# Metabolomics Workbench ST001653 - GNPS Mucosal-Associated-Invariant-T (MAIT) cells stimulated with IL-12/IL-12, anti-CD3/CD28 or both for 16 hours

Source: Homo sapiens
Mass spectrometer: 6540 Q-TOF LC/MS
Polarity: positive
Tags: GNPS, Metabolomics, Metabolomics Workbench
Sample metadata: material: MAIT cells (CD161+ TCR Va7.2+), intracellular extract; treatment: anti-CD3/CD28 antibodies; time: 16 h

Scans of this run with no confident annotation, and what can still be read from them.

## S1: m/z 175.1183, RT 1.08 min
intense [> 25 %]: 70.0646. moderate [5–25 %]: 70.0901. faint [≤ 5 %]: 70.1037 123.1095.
Ion C6H15N4O2+, likely [M+H]+ of C6H14N4O2; structure open. Likely class: Carboxylic acids and derivatives.
Possible structures for C6H14N4O2 [M+H]+ (probability): Arginine, NC(N)=NCCCC(N)C(=O)O, p=26%; not listed, p=74%
Peak assignments: 70.0646 C4H8N+

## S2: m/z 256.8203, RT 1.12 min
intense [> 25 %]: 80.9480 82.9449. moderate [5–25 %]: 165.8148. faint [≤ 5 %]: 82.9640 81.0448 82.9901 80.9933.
Likely inorganic or metal-containing ion.

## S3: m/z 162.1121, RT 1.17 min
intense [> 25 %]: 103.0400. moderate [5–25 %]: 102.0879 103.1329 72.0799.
Ion formula C7H16NO3+; adduct and structure open.

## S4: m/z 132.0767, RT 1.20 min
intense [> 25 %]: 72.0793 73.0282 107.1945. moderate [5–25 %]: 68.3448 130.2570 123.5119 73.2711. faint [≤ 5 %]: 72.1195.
Best ion formula, uncertain: C4H10N3O2+. A better scan would help confirm this.

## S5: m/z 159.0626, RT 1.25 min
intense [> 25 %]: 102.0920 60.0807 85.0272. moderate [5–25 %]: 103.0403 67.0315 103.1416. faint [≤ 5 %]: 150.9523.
No confident formula. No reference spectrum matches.

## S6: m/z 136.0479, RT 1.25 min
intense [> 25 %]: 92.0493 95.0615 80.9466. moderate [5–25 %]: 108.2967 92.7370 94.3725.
Ion formula C4H7N3NaO+; adduct and structure open. This ion alone may not settle the call. Some main peaks are unassigned, so the spectrum may be mixed.

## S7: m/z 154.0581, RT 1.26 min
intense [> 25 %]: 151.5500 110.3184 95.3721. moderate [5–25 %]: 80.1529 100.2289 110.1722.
Best ion formula, uncertain: C4H9N3NaO2+. This ion alone may not settle the call. Some main peaks are unassigned, so the spectrum may be mixed.

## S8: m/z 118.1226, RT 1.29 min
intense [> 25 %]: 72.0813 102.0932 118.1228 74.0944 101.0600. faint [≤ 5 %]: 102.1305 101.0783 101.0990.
Ion formula C6H16NO+; adduct and structure open. A better scan would help confirm this.

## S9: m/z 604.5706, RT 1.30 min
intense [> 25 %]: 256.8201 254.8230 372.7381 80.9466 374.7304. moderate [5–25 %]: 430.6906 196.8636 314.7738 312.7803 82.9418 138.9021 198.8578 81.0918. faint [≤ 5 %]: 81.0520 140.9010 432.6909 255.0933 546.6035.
Likely inorganic or metal-containing ion.

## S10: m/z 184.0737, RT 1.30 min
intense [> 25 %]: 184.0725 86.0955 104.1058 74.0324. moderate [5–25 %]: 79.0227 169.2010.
Best ion formula, uncertain: C5H15NO4P+.

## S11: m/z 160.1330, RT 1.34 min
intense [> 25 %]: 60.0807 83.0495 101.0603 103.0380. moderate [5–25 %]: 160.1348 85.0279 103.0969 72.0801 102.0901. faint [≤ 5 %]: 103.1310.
Tentatively (2-hydroxy-4-oxopentyl)-trimethylazanium, CC(=O)CC(O)C[N+](C)(C)C (C8H18NO2, [M]+). Likely class: Organonitrogen compounds.
Possible structures (probability): (2-hydroxy-4-oxopentyl)-trimethylazanium, CC(=O)CC(O)C[N+](C)(C)C as [M]+, p=55%; 4-aminovaleric acid betaine, CC(CCC(=O)[O-])[N+](C)(C)C as [M+H]+, p=4%; not listed, p=41%
Peak assignments: 160.1348 C8H18NO2+ (precursor); 101.0603 C5H9O2+ loss of C3H9N; 85.0279 C4H5O2+ loss of C4H13N; 83.0495 C5H7O+ loss of C3H11NO; 72.0801 C4H10N+ loss of C4H8O2; 60.0807 C3H10N+

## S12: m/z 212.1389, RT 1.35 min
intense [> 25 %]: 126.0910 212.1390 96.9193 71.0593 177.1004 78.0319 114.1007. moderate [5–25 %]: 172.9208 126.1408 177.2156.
Ion formula C10H18N3O2+; adduct and structure open. A better scan would help confirm this.

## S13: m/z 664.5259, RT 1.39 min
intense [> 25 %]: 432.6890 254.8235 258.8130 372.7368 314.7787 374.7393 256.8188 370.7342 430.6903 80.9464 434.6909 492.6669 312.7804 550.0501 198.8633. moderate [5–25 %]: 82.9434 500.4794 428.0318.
Likely inorganic or metal-containing ion.

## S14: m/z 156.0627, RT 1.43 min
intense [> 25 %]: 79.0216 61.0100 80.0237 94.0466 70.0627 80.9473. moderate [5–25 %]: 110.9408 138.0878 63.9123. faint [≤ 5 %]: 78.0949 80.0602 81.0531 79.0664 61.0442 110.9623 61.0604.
Precursor loses C3H2O3 to 70.0627. Low-mass fragments fit 80.0237 C3H2N3+. No confident formula. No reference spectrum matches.

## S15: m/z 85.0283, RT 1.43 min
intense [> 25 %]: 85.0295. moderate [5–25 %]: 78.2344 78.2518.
Best ion formula, uncertain: C4H5O2+. Possibly formed in the source.

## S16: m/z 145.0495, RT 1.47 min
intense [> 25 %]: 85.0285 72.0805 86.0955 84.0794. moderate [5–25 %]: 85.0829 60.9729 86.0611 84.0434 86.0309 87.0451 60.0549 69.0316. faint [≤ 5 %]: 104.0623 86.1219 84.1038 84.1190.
Precursor loses C2H4O2 to 85.0285. Low-mass fragments fit 85.0285 C4H5O2+, 84.0434 C4H6NO+. No confident formula. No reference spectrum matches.

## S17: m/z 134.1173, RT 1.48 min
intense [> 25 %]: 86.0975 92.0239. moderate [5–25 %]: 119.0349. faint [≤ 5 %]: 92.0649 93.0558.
Ion formula C6H16NO2+; adduct and structure open.

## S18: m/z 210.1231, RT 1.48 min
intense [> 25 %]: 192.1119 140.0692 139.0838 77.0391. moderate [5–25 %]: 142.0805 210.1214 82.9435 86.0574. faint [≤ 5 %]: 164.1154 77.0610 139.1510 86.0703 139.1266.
Ion C10H16N3O2+, likely [M+H]+ of C10H15N3O2; structure open. A better scan would help confirm this.
Peak assignments: 210.1214 C10H16N3O2+ (precursor); 192.1119 C10H14N3O+ loss of H2O; 77.0391 C6H5+

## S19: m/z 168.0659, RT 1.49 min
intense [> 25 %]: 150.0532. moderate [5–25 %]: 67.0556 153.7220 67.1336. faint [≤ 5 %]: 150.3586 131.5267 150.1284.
Best ion formula, uncertain: C8H10NO3+.

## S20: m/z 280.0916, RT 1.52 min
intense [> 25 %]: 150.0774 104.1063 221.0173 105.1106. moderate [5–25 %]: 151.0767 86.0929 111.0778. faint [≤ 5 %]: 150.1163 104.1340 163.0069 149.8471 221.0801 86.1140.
Ion formula C8H20NNaO6P+; adduct and structure open.

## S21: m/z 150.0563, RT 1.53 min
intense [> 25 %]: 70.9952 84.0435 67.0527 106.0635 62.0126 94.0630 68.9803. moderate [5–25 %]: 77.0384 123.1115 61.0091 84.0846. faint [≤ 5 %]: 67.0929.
Low-mass fragments fit 77.0384 C6H5+. No confident formula. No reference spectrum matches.

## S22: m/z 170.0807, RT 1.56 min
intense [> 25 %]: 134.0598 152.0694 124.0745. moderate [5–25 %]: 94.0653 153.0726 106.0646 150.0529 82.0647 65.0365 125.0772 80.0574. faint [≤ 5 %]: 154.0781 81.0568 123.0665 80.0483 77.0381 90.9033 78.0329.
Ion C8H12NO3+, likely [M+H]+ of C8H11NO3; structure open. A better scan would help confirm this.
Possible structures for C8H11NO3 [M+H]+ (probability): pyridoxine, Cc1ncc(CO)c(CO)c1O, p=44%; 5,6-bis(hydroxymethyl)-2-methylpyridin-3-ol, Cc1nc(CO)c(CO)cc1O, p=7%; 2,5-bis(hydroxymethyl)-4-methylpyridin-3-ol, Cc1c(CO)cnc(CO)c1O, p=4%; 3,5-bis(hydroxymethyl)-6-methyl-1H-pyridin-2-one, Cc1[nH]c(=O)c(CO)cc1CO, p=3%; [4,5-bis(hydroxymethyl)-3-pyridinyl]methanol, OCc1cncc(CO)c1CO, p=3%; not listed, p=39%
Peak assignments: 134.0598 C8H8NO+ loss of 2 H2O; 124.0745 C7H10NO+ loss of CH2O2; 106.0646 C7H8N+ loss of CH2O2 + H2O; 94.0653 C6H8N+ loss of C2H4O3; 82.0647 C5H8N+ loss of C3H4O3

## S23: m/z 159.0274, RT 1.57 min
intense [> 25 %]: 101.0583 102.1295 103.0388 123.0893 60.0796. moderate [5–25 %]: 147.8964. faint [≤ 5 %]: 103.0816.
Best ion formula, uncertain: C5H4N4NaO+. Some main peaks are unassigned, so the spectrum may be mixed.

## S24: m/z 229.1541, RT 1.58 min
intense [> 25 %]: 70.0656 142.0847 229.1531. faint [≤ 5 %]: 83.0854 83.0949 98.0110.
Ion C11H21N2O3+, likely [M+H]+ of C11H20N2O3; structure open. Likely class: Carboxylic acids and derivatives.
Peak assignments: 229.1531 C11H21N2O3+ (precursor); 70.0656 C4H8N+

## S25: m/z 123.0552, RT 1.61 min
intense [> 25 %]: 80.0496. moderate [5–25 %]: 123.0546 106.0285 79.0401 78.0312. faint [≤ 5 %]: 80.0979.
Tentatively Nicotinamide, NC(=O)c1cccnc1 (C6H6N2O, [M+H]+). Likely class: Pyridines and derivatives.
Possible structures for C6H6N2O [M+H]+ (probability): Nicotinamide, NC(=O)c1cccnc1, p=69%; not listed, p=31%
Peak assignments: 123.0546 C6H7N2O+ (precursor); 106.0285 C6H4NO+ loss of NH3; 80.0496 C5H6N+ loss of HNCO
